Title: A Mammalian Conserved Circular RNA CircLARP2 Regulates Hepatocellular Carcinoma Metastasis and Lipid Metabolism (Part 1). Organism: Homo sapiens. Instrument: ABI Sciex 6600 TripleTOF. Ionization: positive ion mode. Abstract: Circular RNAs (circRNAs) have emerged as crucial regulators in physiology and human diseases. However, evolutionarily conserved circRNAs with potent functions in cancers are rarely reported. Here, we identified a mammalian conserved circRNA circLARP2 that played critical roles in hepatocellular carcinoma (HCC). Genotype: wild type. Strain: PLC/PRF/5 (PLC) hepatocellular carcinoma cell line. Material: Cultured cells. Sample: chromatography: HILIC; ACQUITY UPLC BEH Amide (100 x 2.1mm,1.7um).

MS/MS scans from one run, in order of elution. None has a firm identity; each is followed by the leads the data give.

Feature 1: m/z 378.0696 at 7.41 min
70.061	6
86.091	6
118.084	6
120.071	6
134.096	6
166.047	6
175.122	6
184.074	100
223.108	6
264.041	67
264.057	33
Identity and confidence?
By mass alone: 134.096 C9H12N+. Candidate ion formulas, none certain: C12H17N3O9P+ 0.46. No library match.

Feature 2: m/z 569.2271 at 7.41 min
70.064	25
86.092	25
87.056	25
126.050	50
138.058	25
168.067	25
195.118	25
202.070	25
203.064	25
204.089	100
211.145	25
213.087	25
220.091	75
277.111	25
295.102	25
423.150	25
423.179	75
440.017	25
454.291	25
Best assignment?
By mass alone: 87.056 C3H7N2O+, 70.064 C4H8N+. No formula scored well. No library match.

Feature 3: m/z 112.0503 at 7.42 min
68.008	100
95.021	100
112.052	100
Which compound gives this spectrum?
Ion formula C4H6N3O+; adduct and structure open. This scan alone may not settle the call.

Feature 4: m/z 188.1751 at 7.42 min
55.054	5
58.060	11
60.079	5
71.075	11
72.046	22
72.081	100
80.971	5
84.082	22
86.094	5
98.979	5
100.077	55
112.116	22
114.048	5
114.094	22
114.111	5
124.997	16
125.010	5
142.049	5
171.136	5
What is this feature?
[M+H]+ of C9H21N3O; best candidate, uncertain: N1-Acetylspermidine, CC(=O)NCCCNCCCCN. This scan alone may not settle the call. Estimated probability 0.57.
Fragment ions: 55.054: C4H7+; 72.081: C4H10N+; 84.082: C5H10N+; 100.077: C5H10NO+ (C4H12N2 lost)
Candidates for C9H21N3O [M+H]+, with the chance of each: N1-Acetylspermidine, CC(=O)NCCCNCCCCN (57%); N8-Acetylspermidine, CC(=O)NCCCCNCCCN (3%); something else (40%)

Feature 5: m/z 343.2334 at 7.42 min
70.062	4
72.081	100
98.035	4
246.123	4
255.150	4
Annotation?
Ion formula probably C16H31N4O4+. This spectrum alone may not be enough to confirm it. Estimated probability 0.67.
Fragment ions: 72.081: C4H10N+; 98.035: C3H4N3O+
Candidates for C16H30N4O4 [M+H]+, with the chance of each: Lys-Val-Pro, CC(C)C(NC(=O)C(N)CCCCN)C(=O)N1CCCC1C(=O)O (42%); something else (58%)

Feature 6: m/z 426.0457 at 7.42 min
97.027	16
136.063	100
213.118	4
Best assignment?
C11H17N5O9PS+; most likely C11H16N5O9PS as [M+H]+. No structure assigned. This scan alone may not settle the call. Estimated probability 0.80.
Candidates for C11H16N5O9PS [M+H]+, with the chance of each: CS(=O)(=O)OP(=O)(O)OCC1OC(n2cnc3c(N)ncnc32)C(O)C1O (in silico) (14%); Nc1ncnc2c1ncn2C1OC(COP(=O)(O)CS(=O)(=O)O)C(O)C1O (3%); something else (83%)

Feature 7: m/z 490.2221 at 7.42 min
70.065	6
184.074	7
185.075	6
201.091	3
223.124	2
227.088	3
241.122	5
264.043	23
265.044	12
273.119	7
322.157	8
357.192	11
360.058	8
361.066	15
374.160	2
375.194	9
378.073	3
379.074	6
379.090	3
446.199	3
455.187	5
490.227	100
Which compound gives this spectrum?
Neutral losses: H2O + NH3 to 455.187. By mass alone: 70.065 C4H8N+. No formula scored well. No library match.

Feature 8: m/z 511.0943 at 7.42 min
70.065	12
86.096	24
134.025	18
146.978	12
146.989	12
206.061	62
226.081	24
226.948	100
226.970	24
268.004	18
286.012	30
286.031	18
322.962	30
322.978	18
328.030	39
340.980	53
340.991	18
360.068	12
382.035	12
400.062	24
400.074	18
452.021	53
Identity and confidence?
Neutral losses: C3H9N to 452.021. By mass alone: 86.096 C5H12N+, 70.065 C4H8N+. No formula scored well. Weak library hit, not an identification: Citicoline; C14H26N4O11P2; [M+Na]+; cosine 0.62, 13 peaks.
